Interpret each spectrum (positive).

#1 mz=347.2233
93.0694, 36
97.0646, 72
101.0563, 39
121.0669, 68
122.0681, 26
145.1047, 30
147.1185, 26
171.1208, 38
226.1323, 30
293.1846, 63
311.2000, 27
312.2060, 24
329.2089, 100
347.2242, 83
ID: [M+H]+ of C21H30O4; a weak lead is Corticosterone, CC12CCC(=O)C=C1CCC1C2C(O)CC2(C)C(C(=O)CO)CCC12 or something close to it. RT = 13.4 min

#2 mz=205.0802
57.0679, 7
85.0261, 5
123.1110, 3
131.0811, 4
133.0769, 5 C8H9N2+ (C3H4S lost)
149.0631, 4
163.0292, 24
164.0397, 50 C8H8N2S+•
165.0477, 7 C8H9N2S+ (C3H4 lost)
166.0361, 8
172.0880, 6
177.0492, 8 C9H9N2S+ (C2H4 lost)
190.0500, 6
205.0800, 100 C11H13N2S+ precursor
ID: Best ion formula, uncertain: C11H13N2S+. This spectrum alone may not be enough to confirm it. Estimated probability 0.84. RT = 13.7 min.
Chance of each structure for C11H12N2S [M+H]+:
  1-methyl-2-prop-2-enylsulfanylbenzimidazole, C=CCSc1nc2ccccc2n1C, p=15%
  none of these, p=85%

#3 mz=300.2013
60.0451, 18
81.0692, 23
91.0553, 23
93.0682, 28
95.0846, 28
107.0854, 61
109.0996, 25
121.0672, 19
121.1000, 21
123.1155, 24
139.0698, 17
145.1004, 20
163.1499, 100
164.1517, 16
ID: Small ions: 91.0553 C7H7+, 81.0692 C6H9+, 60.0451 C2H6NO+. RT = 13.7 min

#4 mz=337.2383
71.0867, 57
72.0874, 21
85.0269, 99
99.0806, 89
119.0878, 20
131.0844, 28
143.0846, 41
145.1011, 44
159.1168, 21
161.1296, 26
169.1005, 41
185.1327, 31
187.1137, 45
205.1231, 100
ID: Composition C20H33O4+; not identified further. A better scan would help confirm this. RT = 13.8 min

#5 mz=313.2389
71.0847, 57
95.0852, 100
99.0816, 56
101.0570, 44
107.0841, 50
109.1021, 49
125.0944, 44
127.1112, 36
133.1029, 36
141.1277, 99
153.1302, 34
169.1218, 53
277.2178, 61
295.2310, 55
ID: Composition C18H33O4+; not identified further. RT = 13.8 min

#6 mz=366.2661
60.0802, 24 C3H10N+
67.0519, 6
81.0703, 6 C6H9+
85.0283, 100 C4H5O2+
95.0845, 10 C7H11+
107.0848, 7 C8H11+
109.1024, 6
121.1032, 6
133.1001, 5 C10H13+
144.1016, 5 C7H14NO2+
157.0490, 5 C7H9O4+
161.1337, 5
163.1507, 6
366.2651, 28 C21H36NO4+ precursor
ID: A weak lead: CAR 14:3, C21H35NO4, [M+H]+. Estimated probability 0.66. RT = 13.8 min

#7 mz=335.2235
67.0553, 30 C5H7+
69.0301, 25
71.0865, 59 C5H11+
85.0625, 29
99.0813, 100 C6H11O+
105.0654, 26
157.1015, 26 C12H13+
160.0805, 24
185.0972, 29
203.1037, 25
205.1237, 51 C13H17O2+
206.1307, 26 C13H18O2+•
233.1535, 24 C15H21O2+
281.1877, 25
ID: Ion C20H31O4+, likely [M+H]+ of C20H30O4; structure open. Estimated probability 0.78. RT = 13.8 min

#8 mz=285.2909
86.0961, 6 C5H12N+
240.2333, 100 C15H30NO+ (C2H7N lost)
241.2341, 23
285.2915, 19 C17H37N2O+ precursor
ID: Best ion formula, uncertain: C17H37N2O+. This spectrum alone may not be enough to confirm it. Estimated probability 0.68. RT = 13.8 min.
Chance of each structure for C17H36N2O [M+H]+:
  N-[3-(Dimethylamino)propyl]dodecanamide, CCCCCCCCCCCC(=O)NCCCN(C)C, p=50%
  none of these, p=50%

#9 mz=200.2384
57.0692, 40 C4H9+
58.0752, 3
71.0855, 16 C5H11+
85.1032, 6
86.1031, 6
95.0824, 7
105.0692, 2
117.0707, 3
200.2381, 100 C13H30N+ precursor
ID: Composition C13H30N+; not identified further. Class: Organonitrogen compounds. A better scan would help confirm this. Estimated probability 0.98. RT = 14.0 min

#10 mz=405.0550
69.0320, 2
83.0477, 3
109.0996, 2
126.0209, 2
129.0585, 3
184.0776, 2
185.0450, 3
261.0747, 2
296.0423, 2 C18H13ClS+•
297.0461, 3 C21H10Cl+
328.0141, 17 C18H13ClS2+•
329.0141, 3
330.0145, 7
405.0546, 100 C24H18ClS2+ precursor
ID: Ion C24H18ClS2+, likely [M]+ of C24H18ClS2; structure open. A better scan would help confirm this. Estimated probability 0.83. RT = 14.1 min.
Chance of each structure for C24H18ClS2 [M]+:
  Clc1ccc(Sc2ccc([S+](c3ccccc3)c3ccccc3)cc2)cc1 (in silico), p=15%
  (4-chlorophenyl)-phenyl-(4-phenylsulfanylphenyl)sulfanium, Clc1ccc([S+](c2ccccc2)c2ccc(Sc3ccccc3)cc2)cc1, p=6%
  none of these, p=79%

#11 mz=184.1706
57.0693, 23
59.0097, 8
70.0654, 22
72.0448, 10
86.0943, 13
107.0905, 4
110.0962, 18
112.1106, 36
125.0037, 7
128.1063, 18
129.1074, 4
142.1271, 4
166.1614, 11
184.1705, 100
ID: Best ion formula, uncertain: C11H22NO+. This spectrum alone may not be enough to confirm it. RT = 14.2 min

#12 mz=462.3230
60.0789, 29
67.0520, 15
81.0690, 13 C6H9+
85.0285, 78 C4H5O2+
86.0323, 11
95.0850, 20 C7H11+
105.0723, 11
121.0995, 11
133.0973, 18
143.0867, 10 C11H11+
145.0504, 12 C6H9O4+
159.1187, 13
161.1315, 11 C12H17+
462.3214, 100 C27H44NO5+ precursor
ID: Best ion formula, uncertain: C27H44NO5+. A better scan would help confirm this. Estimated probability 0.87. RT = 14.3 min

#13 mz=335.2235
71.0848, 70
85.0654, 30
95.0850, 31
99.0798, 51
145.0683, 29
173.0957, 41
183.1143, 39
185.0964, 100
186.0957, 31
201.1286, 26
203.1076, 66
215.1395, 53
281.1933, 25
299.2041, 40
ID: Ion C20H31O4+, likely [M+H]+ of C20H30O4; structure open. RT = 14.3 min

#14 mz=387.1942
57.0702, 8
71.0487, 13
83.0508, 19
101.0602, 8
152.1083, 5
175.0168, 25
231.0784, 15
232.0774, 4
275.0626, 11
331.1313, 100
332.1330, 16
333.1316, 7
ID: Neutral losses: C4H8 to 331.1313. Small ions: 101.0602 C5H9O2+, 57.0702 C4H9+. RT = 14.3 min

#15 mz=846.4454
119.0855, 100 C9H11+
120.0895, 7
135.0810, 16 C9H11O+
281.1386, 11 C15H21O5+
415.2136, 49
416.2161, 11
ID: Best ion formula, uncertain: C48H64NO12+. This ion alone may not settle the call. Estimated probability 0.71. RT = 14.4 min

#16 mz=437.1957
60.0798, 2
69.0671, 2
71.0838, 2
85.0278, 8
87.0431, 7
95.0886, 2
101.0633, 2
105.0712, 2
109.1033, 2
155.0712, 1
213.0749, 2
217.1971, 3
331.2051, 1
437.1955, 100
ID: Best ion formula, uncertain: C24H30NaO6+. A better scan would help confirm this. RT = 14.4 min

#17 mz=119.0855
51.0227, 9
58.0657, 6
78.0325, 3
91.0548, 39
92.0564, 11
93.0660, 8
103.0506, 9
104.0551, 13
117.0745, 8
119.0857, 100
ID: Composition C9H11+; not identified further. May be an in-source fragment. RT = 14.4 min

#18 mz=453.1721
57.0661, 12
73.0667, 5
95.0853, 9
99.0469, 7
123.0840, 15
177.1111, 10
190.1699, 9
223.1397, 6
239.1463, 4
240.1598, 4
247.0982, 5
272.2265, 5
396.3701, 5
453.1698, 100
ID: Small ions: 95.0853 C7H11+. RT = 14.4 min

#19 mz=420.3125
60.0802, 25 C3H10N+
67.0542, 7 C5H7+
79.0553, 8 C6H7+
81.0701, 22 C6H9+
85.0280, 100 C4H5O2+
93.0686, 6
95.0854, 13 C7H11+
107.0844, 8 C8H11+
121.1010, 6 C9H13+
135.1154, 6
145.0971, 7
149.1315, 10 C11H17+
333.2007, 6
420.3145, 33 C25H42NO4+ precursor
ID: Composition C25H42NO4+; not identified further. Estimated probability 1.00. RT = 14.4 min

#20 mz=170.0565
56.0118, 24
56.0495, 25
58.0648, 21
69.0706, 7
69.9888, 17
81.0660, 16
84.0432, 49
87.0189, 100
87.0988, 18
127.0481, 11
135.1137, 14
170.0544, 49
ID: Composition C6H8N3O3+; not identified further. A better scan would help confirm this. RT = 14.5 min

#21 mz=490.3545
60.0805, 29 C3H10N+
79.0526, 10
81.0701, 8 C6H9+
85.0284, 92 C4H5O2+
93.0697, 7 C7H9+
95.0850, 7 C7H11+
107.0843, 7
119.0847, 10 C9H11+
121.1021, 8 C9H13+
135.1181, 7
144.1027, 7 C7H14NO2+
145.0516, 9 C9H7NO+•
184.0737, 6
490.3531, 100 C29H48NO5+ precursor
ID: A weak lead: CAR 22:5;O, C29H47NO5, [M+H]+. Estimated probability 0.81. RT = 14.5 min

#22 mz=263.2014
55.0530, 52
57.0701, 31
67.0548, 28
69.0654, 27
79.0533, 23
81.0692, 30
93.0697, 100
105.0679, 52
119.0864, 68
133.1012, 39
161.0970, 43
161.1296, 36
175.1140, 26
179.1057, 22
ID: A weak lead: FA 17:3;O, C17H28O3, [M+H-H2O]+. RT = 14.6 min

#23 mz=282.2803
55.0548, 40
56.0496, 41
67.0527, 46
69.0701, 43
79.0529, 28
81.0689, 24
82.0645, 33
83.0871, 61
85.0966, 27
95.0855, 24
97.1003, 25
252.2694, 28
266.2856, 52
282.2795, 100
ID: Composition C18H36NO+; not identified further. RT = 14.6 min

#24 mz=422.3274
60.0806, 24 C3H10N+
67.0528, 11
69.0683, 10
81.0695, 23 C6H9+
83.0842, 11
85.0282, 100 C4H5O2+
95.0858, 40 C7H11+
96.0845, 8
109.0991, 18
123.1153, 10
137.1291, 9
144.0999, 11
159.1187, 6
422.3264, 71 C25H44NO4+ precursor
ID: Composition C25H44NO4+; not identified further. Class: Fatty Acyls. A better scan would help confirm this. Estimated probability 0.96. RT = 14.6 min

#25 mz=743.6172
184.0744, 14 C12H10NO+
372.3137, 100 C24H40N2O+•
373.3148, 19
603.5340, 4
ID: Best ion formula, uncertain: C42H83N2O8+. Estimated probability 0.61. RT = 14.7 min

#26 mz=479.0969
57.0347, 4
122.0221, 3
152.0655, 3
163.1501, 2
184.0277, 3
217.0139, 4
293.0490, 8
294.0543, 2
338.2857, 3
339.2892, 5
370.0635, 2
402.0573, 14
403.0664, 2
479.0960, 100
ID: Unknown. RT = 14.7 min

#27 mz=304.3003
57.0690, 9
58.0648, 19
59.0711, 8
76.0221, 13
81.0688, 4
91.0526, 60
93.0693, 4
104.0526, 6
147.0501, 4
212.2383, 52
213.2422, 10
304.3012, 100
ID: Best ion formula, uncertain: C21H38N+. This spectrum alone may not be enough to confirm it. RT = 14.7 min

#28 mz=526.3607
55.0543, 18 C4H7+
57.0689, 16 C4H9+
67.0536, 17 C5H7+
83.0851, 23 C6H11+
89.0593, 20 C4H9O2+
101.0957, 63 C6H13O+
102.0981, 16
103.0390, 11 C4H7O3+
145.1218, 12 C8H17O2+
189.1476, 86 C10H21O3+
190.1541, 14
347.2048, 17
385.2741, 100
386.2775, 33
ID: Ion C25H52NO10+, likely [M+NH4]+ of C25H48O10; structure open. Estimated probability 0.79. RT = 14.8 min.
Chance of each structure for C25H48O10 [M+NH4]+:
  bis[2-[2-(2-butoxyethoxy)ethoxy]ethyl] pentanedioate, CCCCOCCOCCOCCOC(=O)CCCC(=O)OCCOCCOCCOCCCC, p=26%
  C#CCOCCOCCOCCOCCOCCOCCOCCOCCOCCOCCCC, p=7%
  CCCCOCCOCCOCCOC(=O)CC(C)C(=O)OCCOCCOCCOCCCC (in silico), p=3%
  none of these, p=64%

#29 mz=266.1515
53.0388, 11 C4H5+
57.0689, 26 C4H9+
58.0207, 10
71.0845, 10 C5H11+
84.0445, 100 C4H6NO+
85.0493, 11
87.0180, 17 C2H3N2O2+
98.9847, 10
99.0193, 11 C3H3N2O2+
127.0507, 68 C5H7N2O2+
130.0242, 21 C3H4N3O3+
170.0551, 12 C6H8N3O3+ (C7H12 lost)
193.1241, 10
210.0872, 35 C9H12N3O3+ (C4H8 lost)
ID: Ion C13H20N3O3+, likely [M+H]+ of C13H19N3O3; structure open. Estimated probability 0.79. RT = 14.9 min

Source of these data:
Instrument: 6545 Q-TOF LC/MS
Preparation in this study: 5 million A549 cells extracted with cold methanol/water, lyophilized, redissolved in acetonitrile/water; Agilent 1290 UHPLC with Poroshell 120 SB-C18 column, Agilent 6545 Q-TOF.
Sample metadata: run type: pooled QC
Dataset: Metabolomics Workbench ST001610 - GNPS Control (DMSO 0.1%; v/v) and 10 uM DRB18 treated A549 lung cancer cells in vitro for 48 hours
